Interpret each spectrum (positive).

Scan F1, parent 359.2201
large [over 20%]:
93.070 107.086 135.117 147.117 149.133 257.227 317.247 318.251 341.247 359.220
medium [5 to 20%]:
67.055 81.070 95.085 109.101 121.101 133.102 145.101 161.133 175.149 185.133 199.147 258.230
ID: Tentative composition C20H32NaO4+. This ion alone may not settle the call. tR 4.9 min.
Peaks: 359.220 precursor; 257.227 C19H29+; 199.147 C15H19+; 185.133 C14H17+; 161.133 C12H17+; 149.133 C11H17+; 147.117 C11H15+; 145.101 C11H13+; 135.117 C10H15+; 133.102 C10H13+; 121.101 C9H13+; 109.101 C8H13+; 107.086 C8H11+; 95.085 C7H11+; 93.070 C7H9+; 81.070 C6H9+; 67.055 C5H7+

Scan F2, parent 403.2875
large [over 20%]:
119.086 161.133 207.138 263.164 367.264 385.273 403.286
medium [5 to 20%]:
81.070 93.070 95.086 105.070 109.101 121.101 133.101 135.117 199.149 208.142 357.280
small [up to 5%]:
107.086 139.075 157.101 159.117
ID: Fragments with one fitting formula: 161.133 C12H17+, 135.117 C10H15+, 133.101 C10H13+, 121.101 C9H13+, 119.086 C9H11+, 109.101 C8H13+, 105.070 C8H9+, 95.086 C7H11+, 93.070 C7H9+, 81.070 C6H9+. tR 5.4 min.

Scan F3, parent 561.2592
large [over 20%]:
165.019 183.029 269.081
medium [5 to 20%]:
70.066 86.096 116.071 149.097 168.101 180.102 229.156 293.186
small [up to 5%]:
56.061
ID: Fragments with one fitting formula: 149.097 C10H13O+, 116.071 C5H10NO2+, 86.096 C5H12N+, 70.066 C4H8N+. Tentative formulas, best first: C32H37N2O7+ 0.14. tR 5.5 min.

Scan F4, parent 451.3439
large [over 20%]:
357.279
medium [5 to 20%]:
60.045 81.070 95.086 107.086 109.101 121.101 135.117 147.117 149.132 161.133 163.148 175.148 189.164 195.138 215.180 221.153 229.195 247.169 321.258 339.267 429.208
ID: [M+H]+ of C27H46O5; a weak lead is CC(CCC(=O)OCCCO)C1CCC2C3C(O)CC4CC(O)CCC4(C)C3CCC12C or something close to it. tR 5.7 min.
Peaks: 357.279 C24H37O2+ loss of C3H10O3; 339.267 C24H35O+; 321.258 C24H33+; 247.169 C16H23O2+; 229.195 C17H25+; 221.153 C14H21O2+; 215.180 C16H23+; 195.138 C12H19O2+; 189.164 C14H21+; 175.148 C13H19+; 163.148 C12H19+; 161.133 C12H17+; 149.132 C11H17+; 147.117 C11H15+; 135.117 C10H15+; 121.101 C9H13+; 109.101 C8H13+; 107.086 C8H11+; 95.086 C7H11+; 81.070 C6H9+

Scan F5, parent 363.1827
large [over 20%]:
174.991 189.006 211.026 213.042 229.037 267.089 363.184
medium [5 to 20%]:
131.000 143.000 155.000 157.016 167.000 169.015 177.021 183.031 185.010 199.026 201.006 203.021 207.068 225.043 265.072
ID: Likely metal adduct ion. tR 7.9 min.

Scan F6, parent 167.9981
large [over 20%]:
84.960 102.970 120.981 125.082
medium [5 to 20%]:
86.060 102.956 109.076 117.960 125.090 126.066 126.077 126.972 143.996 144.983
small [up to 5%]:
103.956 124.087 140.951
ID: Likely inorganic or metal-containing ion. tR 8.4 min.

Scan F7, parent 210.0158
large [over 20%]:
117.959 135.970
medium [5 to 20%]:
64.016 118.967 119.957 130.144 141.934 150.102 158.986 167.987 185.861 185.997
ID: Likely inorganic or metal-containing ion. tR 9.1 min.

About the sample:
Source: Rattus norvegicus
Mass spectrometer: maXis
Sample: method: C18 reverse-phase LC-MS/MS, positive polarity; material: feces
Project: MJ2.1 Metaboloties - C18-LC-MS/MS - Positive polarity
